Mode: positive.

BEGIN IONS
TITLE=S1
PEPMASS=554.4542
83.088 25
86.106 21
89.058 126
111.120 24
127.149 28
127.985 23
131.072 23
133.086 311
135.094 23
155.155 22
177.111 96
178.117 40
211.242 24
221.141 43
221.188 23
239.106 31
239.156 22
256.276 21
265.166 29
265.219 24
283.174 59 C12H27O7+
299.295 66 C19H39O2+
321.206 23
327.202 141 C14H31O8+
328.202 68
343.322 47
355.069 25
361.333 23
493.429 23
536.469 26
537.435 752 C29H61O8+ (loss of NH3)
538.439 309
539.441 65
551.643 36
552.088 23
554.462 999 C29H64NO8+ precursor
END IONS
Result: Tentatively CCCCCCCCCCCCCCCOCCOCCOCCOCCOCCOCCOCCO or a related isomer (C29H60O8, [M+NH4]+). Likely class: Organooxygen compounds. Confidence 0.64. Eluted at 456 s.
Chance of each structure for C29H60O8 [M+NH4]+: CCCCCCCCCCCCCCCOCCOCCOCCOCCOCCOCCOCCO: 0.64; something else: 0.36

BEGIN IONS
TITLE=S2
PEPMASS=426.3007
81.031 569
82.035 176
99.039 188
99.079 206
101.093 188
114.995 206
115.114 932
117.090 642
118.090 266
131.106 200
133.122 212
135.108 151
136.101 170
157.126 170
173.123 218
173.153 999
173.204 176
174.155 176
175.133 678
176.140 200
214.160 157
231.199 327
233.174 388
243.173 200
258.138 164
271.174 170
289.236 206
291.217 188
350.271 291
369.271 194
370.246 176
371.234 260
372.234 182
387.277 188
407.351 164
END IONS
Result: Best ion formula, uncertain: C20H44NO8+. A better scan would help confirm this. Eluted at 456 s.

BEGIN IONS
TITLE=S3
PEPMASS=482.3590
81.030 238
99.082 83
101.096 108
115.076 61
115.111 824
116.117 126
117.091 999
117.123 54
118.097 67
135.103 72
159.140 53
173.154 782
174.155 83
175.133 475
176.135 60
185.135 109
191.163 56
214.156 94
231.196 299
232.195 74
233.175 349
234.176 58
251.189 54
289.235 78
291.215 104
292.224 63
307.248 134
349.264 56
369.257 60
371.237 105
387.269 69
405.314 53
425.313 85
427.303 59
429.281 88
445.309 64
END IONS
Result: Tentative formulas, best first: C26H48N3O5+ (90% of fragment height). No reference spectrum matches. Eluted at 475 s.

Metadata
Sample origin: Homo sapiens
MS platform: maXis
Material: skin swab, armpit
Method: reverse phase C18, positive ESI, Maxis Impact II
Clinical group: healthy
Time: Week 4
Project: Lululemon clothes study
Keywords: clothes, beauty
